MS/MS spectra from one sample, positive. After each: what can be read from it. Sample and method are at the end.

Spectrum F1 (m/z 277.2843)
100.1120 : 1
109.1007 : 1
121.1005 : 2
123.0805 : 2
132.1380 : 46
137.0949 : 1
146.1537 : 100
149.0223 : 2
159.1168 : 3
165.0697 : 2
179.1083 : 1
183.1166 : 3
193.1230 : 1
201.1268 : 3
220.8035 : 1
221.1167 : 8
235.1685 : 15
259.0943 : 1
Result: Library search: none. Formula: undetermined. Fragments with one fitting formula: 146.1537 C8H20NO+, 132.1380 C7H18NO+. Retention time: 87.3 min.

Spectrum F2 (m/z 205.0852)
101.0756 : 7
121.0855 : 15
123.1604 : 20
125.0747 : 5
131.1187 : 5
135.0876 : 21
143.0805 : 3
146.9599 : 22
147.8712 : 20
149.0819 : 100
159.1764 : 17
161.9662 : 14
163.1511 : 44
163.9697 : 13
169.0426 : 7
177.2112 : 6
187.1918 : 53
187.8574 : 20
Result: Tentative composition C12H13O3+. This scan alone may not settle the call. Much of the strong signal is not assigned to this ion. Retention time: 87.3 min.

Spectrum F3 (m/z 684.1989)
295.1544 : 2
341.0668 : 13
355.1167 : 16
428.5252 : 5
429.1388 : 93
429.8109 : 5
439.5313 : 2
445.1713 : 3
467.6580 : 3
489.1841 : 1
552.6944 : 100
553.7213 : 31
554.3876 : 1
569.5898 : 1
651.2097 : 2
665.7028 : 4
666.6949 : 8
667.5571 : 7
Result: Reads as siloxane background ion. This scan alone may not settle the call. Retention time: 87.4 min.

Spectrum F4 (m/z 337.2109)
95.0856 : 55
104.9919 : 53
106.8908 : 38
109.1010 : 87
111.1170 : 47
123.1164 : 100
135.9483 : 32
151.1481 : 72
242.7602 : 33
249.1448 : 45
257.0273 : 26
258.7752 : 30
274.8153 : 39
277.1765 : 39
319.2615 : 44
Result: Main product ions: 151.1481 C11H19+, 123.1164 C9H15+, 109.1010 C8H13+, 95.0856 C7H11+. Tentative composition C18H29N2O4+. Retention time: 87.5 min.

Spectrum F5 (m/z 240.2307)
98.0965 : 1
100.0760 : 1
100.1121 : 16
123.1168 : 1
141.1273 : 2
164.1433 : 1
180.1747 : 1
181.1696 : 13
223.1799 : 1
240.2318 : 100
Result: Fragment formulas: 141.1273 C9H17O+, 100.1121 C6H14N+. Tentative composition C15H30NO+. Retention time: 87.9 min.

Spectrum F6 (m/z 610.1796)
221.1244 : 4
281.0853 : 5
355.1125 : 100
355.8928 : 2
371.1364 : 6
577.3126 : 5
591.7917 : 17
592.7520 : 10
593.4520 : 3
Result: Reads as siloxane background ion. This scan alone may not settle the call. Retention time: 87.9 min.

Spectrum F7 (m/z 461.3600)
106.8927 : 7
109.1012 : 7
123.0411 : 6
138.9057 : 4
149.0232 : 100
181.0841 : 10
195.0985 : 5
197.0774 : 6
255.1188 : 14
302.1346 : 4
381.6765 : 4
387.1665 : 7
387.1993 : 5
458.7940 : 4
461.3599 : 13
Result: Fragments: 149.0232 C8H5O3+, 109.1012 C8H13+. C29H49O4+; most likely C29H48O4 as [M+H]+. No structure assigned. Retention time: 88.0 min.
Possible structures for C29H48O4 [M+H]+ (probability): 1-O-decyl 2-O-undecyl benzene-1,2-dicarboxylate, CCCCCCCCCCCOC(=O)c1ccccc1C(=O)OCCCCCCCCCC (0.20); 2-henicosoxycarbonylbenzoic acid, CCCCCCCCCCCCCCCCCCCCCOC(=O)c1ccccc1C(=O)O (0.07); none of these (0.73)

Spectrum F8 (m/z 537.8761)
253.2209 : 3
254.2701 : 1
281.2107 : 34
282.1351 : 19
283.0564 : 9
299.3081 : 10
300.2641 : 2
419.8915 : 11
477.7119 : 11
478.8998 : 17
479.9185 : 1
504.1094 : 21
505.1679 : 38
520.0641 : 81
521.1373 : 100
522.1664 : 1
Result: Reads as inorganic or metal-containing ion. This scan alone may not settle the call. Retention time: 88.3 min.

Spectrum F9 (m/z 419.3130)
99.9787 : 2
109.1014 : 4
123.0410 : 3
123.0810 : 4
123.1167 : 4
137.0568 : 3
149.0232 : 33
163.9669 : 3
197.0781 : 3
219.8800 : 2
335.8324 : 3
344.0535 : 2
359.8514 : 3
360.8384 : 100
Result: Peaks explained: 149.0232 C8H5O3+, 123.1167 C9H15+, 109.1014 C8H13+. C26H43O4+; most likely C26H42O4 as [M+H]+. No structure assigned. Much of the strong signal is not assigned to this ion. Retention time: 88.3 min.

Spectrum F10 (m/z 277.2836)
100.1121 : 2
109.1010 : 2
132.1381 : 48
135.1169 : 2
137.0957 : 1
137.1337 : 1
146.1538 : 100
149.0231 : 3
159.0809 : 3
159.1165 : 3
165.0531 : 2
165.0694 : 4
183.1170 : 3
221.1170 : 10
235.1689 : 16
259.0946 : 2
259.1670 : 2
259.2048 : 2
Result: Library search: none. Formula: undetermined. Fragments with one fitting formula: 146.1538 C8H20NO+, 132.1381 C7H18NO+. Retention time: 88.4 min.

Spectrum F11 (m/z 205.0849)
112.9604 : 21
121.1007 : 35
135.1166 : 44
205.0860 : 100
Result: Tentative composition C12H13O3+. This scan alone may not settle the call. Retention time: 88.4 min.

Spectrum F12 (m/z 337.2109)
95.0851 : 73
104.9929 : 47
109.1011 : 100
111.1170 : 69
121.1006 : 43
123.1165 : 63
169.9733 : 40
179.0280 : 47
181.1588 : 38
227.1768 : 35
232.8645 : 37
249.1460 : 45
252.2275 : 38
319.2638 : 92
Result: Assigned ions: 123.1165 C9H15+, 111.1170 C8H15+, 109.1011 C8H13+, 95.0851 C7H11+. Tentative composition C18H29N2O4+. Retention time: 88.5 min.

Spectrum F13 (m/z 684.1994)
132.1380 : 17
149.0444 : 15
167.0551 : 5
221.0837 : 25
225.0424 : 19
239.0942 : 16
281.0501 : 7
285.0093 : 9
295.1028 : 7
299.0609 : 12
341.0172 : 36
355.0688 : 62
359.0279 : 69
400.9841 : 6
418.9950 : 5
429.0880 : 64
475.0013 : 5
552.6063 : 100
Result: Reads as siloxane background ion. Retention time: 88.6 min.

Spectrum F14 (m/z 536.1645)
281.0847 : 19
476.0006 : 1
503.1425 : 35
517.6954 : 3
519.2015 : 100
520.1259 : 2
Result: Reads as siloxane background ion. This scan alone may not settle the call. Retention time: 89.0 min.

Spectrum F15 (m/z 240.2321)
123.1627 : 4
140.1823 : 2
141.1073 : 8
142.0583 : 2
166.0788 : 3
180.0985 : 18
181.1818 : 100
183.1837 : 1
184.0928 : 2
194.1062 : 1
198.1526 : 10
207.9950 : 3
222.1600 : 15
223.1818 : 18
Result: Tentative composition C15H30NO+. Retention time: 89.1 min.

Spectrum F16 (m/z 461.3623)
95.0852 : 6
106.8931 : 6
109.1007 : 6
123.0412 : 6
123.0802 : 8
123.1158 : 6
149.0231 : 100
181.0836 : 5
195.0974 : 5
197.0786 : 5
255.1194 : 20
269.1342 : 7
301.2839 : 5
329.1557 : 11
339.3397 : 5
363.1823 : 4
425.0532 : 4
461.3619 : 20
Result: Tentatively 1-O-decyl 2-O-(9-methyldecyl) benzene-1,2-dicarboxylate, CCCCCCCCCCOC(=O)c1ccccc1C(=O)OCCCCCCCCC(C)C or a related isomer (C29H48O4, [M+H]+). Likely class: Benzene and substituted derivatives. This scan alone may not settle the call. Retention time: 89.1 min.
Possible structures for C29H48O4 [M+H]+ (probability): 1-O-decyl 2-O-undecyl benzene-1,2-dicarboxylate, CCCCCCCCCCCOC(=O)c1ccccc1C(=O)OCCCCCCCCCC (0.22); CCCCCCCCCCCCCCOC(=O)c1ccccc1C(=O)OC(C(C)C)C(C)C (0.04); 2-O-heptan-2-yl 1-O-tetradecyl benzene-1,2-dicarboxylate, CCCCCCCCCCCCCCOC(=O)c1ccccc1C(=O)OC(C)CCCCC (0.03); 1-O-decyl 2-O-(9-methyldecyl) benzene-1,2-dicarboxylate, CCCCCCCCCCOC(=O)c1ccccc1C(=O)OCCCCCCCCC(C)C (0.03); none of these (0.68)

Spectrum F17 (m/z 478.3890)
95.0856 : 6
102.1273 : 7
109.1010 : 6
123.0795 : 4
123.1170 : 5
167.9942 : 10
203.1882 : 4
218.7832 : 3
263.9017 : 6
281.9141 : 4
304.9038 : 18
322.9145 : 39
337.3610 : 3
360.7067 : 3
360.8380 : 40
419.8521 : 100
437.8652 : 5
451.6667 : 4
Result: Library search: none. Formula: undetermined. Fragments with one fitting formula: 109.1010 C8H13+, 102.1273 C6H16N+, 95.0856 C7H11+. Retention time: 89.2 min.

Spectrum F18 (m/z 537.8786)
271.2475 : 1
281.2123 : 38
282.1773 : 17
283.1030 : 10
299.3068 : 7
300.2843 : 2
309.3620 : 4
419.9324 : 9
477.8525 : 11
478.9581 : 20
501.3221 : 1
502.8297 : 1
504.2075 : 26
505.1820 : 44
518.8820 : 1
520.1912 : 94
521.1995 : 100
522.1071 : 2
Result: Reads as inorganic or metal-containing ion. This scan alone may not settle the call. Retention time: 89.4 min.

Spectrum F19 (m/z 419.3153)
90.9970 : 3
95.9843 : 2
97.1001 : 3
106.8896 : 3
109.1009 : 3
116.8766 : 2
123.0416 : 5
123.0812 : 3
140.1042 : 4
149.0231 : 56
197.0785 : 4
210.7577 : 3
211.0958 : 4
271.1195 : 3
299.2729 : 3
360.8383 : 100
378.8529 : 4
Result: C26H43O4+; most likely C26H42O4 as [M+H]+. No structure assigned. Much of the strong signal is not assigned to this ion. Retention time: 89.4 min.

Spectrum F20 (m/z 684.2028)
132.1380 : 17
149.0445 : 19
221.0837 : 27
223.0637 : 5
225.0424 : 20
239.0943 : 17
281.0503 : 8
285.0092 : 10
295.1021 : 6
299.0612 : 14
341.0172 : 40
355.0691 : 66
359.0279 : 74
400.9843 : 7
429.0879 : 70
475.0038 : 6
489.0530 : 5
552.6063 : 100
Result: Reads as siloxane background ion. Retention time: 89.6 min.

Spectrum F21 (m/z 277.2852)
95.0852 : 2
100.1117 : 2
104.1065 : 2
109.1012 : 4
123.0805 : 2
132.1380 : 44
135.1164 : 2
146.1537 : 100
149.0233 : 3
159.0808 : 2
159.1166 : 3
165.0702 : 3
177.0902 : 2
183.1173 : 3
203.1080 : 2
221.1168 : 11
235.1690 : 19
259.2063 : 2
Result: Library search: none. Formula: undetermined. Fragments with one fitting formula: 146.1537 C8H20NO+, 132.1380 C7H18NO+. Retention time: 89.7 min.

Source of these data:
Organism: Homo sapiens
Acquired on: LTQ Orbitrap Velos
Study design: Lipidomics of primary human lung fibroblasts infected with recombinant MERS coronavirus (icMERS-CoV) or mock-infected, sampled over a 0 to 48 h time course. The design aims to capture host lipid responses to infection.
Treatment: mock infection (control)
Method: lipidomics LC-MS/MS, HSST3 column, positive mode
Material: primary lung fibroblasts
Time: 36 h
Dataset: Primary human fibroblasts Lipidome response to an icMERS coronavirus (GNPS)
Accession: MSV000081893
